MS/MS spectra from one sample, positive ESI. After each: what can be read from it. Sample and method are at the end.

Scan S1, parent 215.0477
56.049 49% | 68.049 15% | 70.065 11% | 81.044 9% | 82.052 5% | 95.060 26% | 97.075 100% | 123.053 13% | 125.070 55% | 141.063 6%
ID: Tentative composition C8H11N2O3S+. Elutes at 0.7 min.
Annotated peaks: 56.049: C3H6N+; 68.049: C4H6N+; 70.065: C4H8N+; 81.044: C4H5N2+; 95.060: C5H7N2+; 97.075: C5H9N2+; 125.070: C6H9N2O+ (C2H2O2S lost)

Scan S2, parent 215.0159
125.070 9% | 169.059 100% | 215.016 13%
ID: Tentative composition C6H8NaO7+. This scan alone may not settle the call. Much of the strong signal is not assigned to this ion. Elutes at 0.7 min.

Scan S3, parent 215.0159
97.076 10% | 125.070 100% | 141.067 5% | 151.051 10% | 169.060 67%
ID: Tentative composition C6H8NaO7+. This scan alone may not settle the call. Much of the strong signal is not assigned to this ion. Elutes at 0.7 min.

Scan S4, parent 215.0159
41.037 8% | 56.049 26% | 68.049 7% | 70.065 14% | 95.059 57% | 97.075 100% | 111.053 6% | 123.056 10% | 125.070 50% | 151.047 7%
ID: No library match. No formula scored well. By mass alone: 41.037 C3H5+. Elutes at 0.7 min.

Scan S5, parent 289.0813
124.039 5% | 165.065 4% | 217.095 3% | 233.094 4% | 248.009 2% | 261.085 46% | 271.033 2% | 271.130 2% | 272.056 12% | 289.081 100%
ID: Tentative composition C14H13N2O5+. Elutes at 0.7 min.
Annotated peaks: 124.039: C6H6NO2+; 165.065: C8H9N2O2+; 217.095: C12H13N2O2+ (C2O3 lost); 233.094: C12H13N2O3+ (C2O2 lost); 261.085: C13H13N2O4+ (CO lost); 272.056: C14H10NO5+ (NH3 lost); 289.081: precursor

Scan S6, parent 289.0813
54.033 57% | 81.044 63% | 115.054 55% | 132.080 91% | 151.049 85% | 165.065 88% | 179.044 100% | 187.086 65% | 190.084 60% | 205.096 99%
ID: Tentative composition C14H13N2O5+. This scan alone may not settle the call. Elutes at 0.7 min.
Annotated peaks: 54.033: C3H4N+; 81.044: C4H5N2+; 115.054: C9H7+; 132.080: C9H10N+; 151.049: C7H7N2O2+; 165.065: C8H9N2O2+; 179.044: C8H7N2O3+; 187.086: C11H11N2O+; 190.084: C11H12NO2+ (C3HNO3 lost); 205.096: C11H13N2O2+ (C3O3 lost)

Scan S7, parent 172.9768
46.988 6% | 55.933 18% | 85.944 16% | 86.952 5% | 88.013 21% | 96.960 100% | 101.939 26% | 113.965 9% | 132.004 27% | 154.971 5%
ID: Likely inorganic or metal-containing ion. Elutes at 0.7 min.

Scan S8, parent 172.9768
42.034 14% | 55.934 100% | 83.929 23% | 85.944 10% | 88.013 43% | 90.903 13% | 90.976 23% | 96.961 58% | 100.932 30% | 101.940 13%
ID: Likely inorganic or metal-containing ion. Elutes at 0.7 min.

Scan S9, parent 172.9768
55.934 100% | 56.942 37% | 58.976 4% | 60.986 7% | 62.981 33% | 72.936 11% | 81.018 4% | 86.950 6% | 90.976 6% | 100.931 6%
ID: Likely inorganic or metal-containing ion. Elutes at 0.7 min.

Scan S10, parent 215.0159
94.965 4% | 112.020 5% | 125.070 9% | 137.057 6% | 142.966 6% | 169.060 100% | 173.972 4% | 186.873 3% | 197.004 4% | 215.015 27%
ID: Tentative composition C6H8NaO7+. This scan alone may not settle the call. Much of the strong signal is not assigned to this ion. Elutes at 0.7 min.

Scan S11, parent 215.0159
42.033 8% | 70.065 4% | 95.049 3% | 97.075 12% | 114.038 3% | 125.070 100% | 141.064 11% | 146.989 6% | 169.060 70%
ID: Tentative composition C6H8NaO7+. This scan alone may not settle the call. Much of the strong signal is not assigned to this ion. Elutes at 0.7 min.

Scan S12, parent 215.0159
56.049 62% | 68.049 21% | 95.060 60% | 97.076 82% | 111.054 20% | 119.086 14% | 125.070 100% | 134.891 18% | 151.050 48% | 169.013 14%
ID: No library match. No formula scored well. Elutes at 0.7 min.

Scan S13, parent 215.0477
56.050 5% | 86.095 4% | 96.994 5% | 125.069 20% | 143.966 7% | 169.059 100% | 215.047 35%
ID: Tentative composition C8H11N2O3S+. This scan alone may not settle the call. Elutes at 0.7 min.
Annotated peaks: 56.050: C3H6N+; 96.994: CH5O3S+; 125.069: C6H9N2O+ (C2H2O2S lost); 169.059: C7H9N2O3+ (CH2S lost); 215.047: precursor

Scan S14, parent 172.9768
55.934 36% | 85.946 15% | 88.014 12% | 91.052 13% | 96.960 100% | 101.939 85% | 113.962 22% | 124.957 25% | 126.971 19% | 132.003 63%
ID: Likely inorganic or metal-containing ion. Elutes at 0.8 min.

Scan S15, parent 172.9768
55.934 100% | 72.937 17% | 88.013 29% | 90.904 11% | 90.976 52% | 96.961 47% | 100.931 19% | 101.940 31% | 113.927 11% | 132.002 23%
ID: Likely inorganic or metal-containing ion. Elutes at 0.8 min.

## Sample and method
Species: Penicillium atrosanguineum
MS platform: 6545 Q-TOF LC/MS
Preparation in this study: Cultures grown 11 days at 25 C, extracted with methanol or diluted in acetonitrile, analysed by LC-MS on an Agilent 6545 Q-TOF.
Extract: methanol 1:1
Strain: 34669
Medium: liquid CYA
Time: 11 days
Genotype: wild type
Data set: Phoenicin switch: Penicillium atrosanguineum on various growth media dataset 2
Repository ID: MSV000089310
